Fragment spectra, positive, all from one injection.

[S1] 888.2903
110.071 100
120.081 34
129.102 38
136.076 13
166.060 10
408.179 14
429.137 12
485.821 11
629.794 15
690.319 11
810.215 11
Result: Small ions: 136.076 C8H10NO+, 129.102 C6H13N2O+, 120.081 C8H10N+, 110.071 C5H8N3+. The spectrum may be mixed. Retention 16.8 min. Energy setting: 50.

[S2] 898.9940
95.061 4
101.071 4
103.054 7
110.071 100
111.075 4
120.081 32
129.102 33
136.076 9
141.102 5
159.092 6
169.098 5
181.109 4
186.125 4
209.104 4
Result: Small ions: 159.092 C10H11N2+, 129.102 C6H13N2O+, 120.081 C8H10N+, 110.071 C5H8N3+, 103.054 C8H7+. The spectrum may be mixed. Retention 16.8 min. Energy setting: 50.

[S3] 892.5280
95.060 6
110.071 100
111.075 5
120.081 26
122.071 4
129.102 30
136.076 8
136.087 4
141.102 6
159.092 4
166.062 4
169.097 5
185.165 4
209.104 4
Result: Small ions: 141.102 C7H13N2O+, 136.076 C8H10NO+, 129.102 C6H13N2O+, 120.081 C8H10N+, 110.071 C5H8N3+, 95.060 C5H7N2+. Retention 16.7 min. Energy setting: 50.

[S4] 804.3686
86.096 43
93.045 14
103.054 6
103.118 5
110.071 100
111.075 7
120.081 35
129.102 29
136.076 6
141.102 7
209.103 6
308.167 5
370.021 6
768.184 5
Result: Small ions: 141.102 C7H13N2O+, 136.076 C8H10NO+, 129.102 C6H13N2O+, 120.081 C8H10N+, 110.071 C5H8N3+, 103.054 C8H7+, 93.045 C5H5N2+, 86.096 C5H12N+. Retention 16.7 min. Energy setting: 50.

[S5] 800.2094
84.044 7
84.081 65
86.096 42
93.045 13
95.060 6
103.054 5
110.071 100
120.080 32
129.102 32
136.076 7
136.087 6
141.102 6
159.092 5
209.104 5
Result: Small ions: 159.092 C10H11N2+, 141.102 C7H13N2O+, 136.076 C8H10NO+, 129.102 C6H13N2O+, 120.080 C8H10N+, 110.071 C5H8N3+, 103.054 C8H7+, 95.060 C5H7N2+, 93.045 C5H5N2+, 86.096 C5H12N+, 84.081 C5H10N+, 84.044 C4H6NO+. The spectrum may be mixed. Retention 16.8 min. Energy setting: 50.

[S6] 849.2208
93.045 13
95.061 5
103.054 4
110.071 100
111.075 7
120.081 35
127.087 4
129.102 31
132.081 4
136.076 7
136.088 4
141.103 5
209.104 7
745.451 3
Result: Small ions: 136.076 C8H10NO+, 129.102 C6H13N2O+, 120.081 C8H10N+, 110.071 C5H8N3+, 95.061 C5H7N2+, 93.045 C5H5N2+. The spectrum may be mixed. Retention 16.8 min. Energy setting: 50.

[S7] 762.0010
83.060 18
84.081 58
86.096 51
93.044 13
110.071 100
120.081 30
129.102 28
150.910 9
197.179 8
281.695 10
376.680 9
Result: Small ions: 129.102 C6H13N2O+, 120.081 C8H10N+, 110.071 C5H8N3+, 93.044 C5H5N2+, 86.096 C5H12N+, 84.081 C5H10N+, 83.060 C4H7N2+. Retention 16.8 min. Energy setting: 50.

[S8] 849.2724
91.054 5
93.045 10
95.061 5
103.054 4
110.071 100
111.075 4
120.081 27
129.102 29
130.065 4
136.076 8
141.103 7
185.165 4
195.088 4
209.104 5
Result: Small ions: 136.076 C8H10NO+, 129.102 C6H13N2O+, 120.081 C8H10N+, 110.071 C5H8N3+, 95.061 C5H7N2+, 93.045 C5H5N2+. The spectrum may be mixed. Retention 16.8 min. Energy setting: 50.

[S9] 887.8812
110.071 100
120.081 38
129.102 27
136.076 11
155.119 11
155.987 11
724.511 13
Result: Small ions: 136.076 C8H10NO+, 129.102 C6H13N2O+, 120.081 C8H10N+, 110.071 C5H8N3+. The spectrum may be mixed. Retention 16.8 min. Energy setting: 50.

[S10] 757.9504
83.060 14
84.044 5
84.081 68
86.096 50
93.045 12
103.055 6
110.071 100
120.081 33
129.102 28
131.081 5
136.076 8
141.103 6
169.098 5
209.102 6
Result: Small ions: 136.076 C8H10NO+, 131.081 C5H11N2O2+, 129.102 C6H13N2O+, 120.081 C8H10N+, 110.071 C5H8N3+, 103.055 C8H7+, 93.045 C5H5N2+, 86.096 C5H12N+, 84.081 C5H10N+, 83.060 C4H7N2+. The spectrum may be mixed. Retention 16.8 min. Energy setting: 50.

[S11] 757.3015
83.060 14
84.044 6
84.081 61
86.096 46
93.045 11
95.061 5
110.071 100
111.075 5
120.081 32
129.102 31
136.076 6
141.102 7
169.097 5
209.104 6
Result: Small ions: 141.102 C7H13N2O+, 136.076 C8H10NO+, 129.102 C6H13N2O+, 120.081 C8H10N+, 110.071 C5H8N3+, 93.045 C5H5N2+, 86.096 C5H12N+, 84.081 C5H10N+, 84.044 C4H6NO+, 83.060 C4H7N2+. The spectrum may be mixed. Retention 16.8 min. Energy setting: 50.

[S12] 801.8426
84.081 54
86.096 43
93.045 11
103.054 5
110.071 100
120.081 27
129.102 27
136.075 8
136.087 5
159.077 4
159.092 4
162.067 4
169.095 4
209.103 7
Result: Small ions: 136.075 C8H10NO+, 129.102 C6H13N2O+, 120.081 C8H10N+, 110.071 C5H8N3+, 93.045 C5H5N2+, 86.096 C5H12N+, 84.081 C5H10N+. The spectrum may be mixed. Retention 16.8 min. Energy setting: 50.

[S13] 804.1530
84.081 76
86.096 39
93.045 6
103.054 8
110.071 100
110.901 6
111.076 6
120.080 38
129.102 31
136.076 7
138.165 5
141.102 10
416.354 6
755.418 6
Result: Small ions: 141.102 C7H13N2O+, 129.102 C6H13N2O+, 120.080 C8H10N+, 110.071 C5H8N3+, 103.054 C8H7+, 93.045 C5H5N2+, 86.096 C5H12N+, 84.081 C5H10N+. The spectrum may be mixed. Retention 16.8 min. Energy setting: 50.

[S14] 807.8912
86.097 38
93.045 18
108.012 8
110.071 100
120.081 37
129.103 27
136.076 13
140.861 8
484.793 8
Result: Small ions: 136.076 C8H10NO+, 120.081 C8H10N+, 110.071 C5H8N3+, 93.045 C5H5N2+, 86.097 C5H12N+. Retention 16.8 min. Energy setting: 50.

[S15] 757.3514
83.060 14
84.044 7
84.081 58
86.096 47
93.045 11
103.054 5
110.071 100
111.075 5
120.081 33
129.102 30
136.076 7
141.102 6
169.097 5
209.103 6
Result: Small ions: 141.102 C7H13N2O+, 136.076 C8H10NO+, 129.102 C6H13N2O+, 120.081 C8H10N+, 110.071 C5H8N3+, 103.054 C8H7+, 93.045 C5H5N2+, 86.096 C5H12N+, 84.081 C5H10N+, 84.044 C4H6NO+, 83.060 C4H7N2+. The spectrum may be mixed. Retention 16.7 min. Energy setting: 50.

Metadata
Species: Homo sapiens (uninfected)
Mass spectrometer: Thermo Orbitrap Exploris 240
Time: 8 h
Material: red blood cells
Health: uninfected
Dose: 41 µM
Sample: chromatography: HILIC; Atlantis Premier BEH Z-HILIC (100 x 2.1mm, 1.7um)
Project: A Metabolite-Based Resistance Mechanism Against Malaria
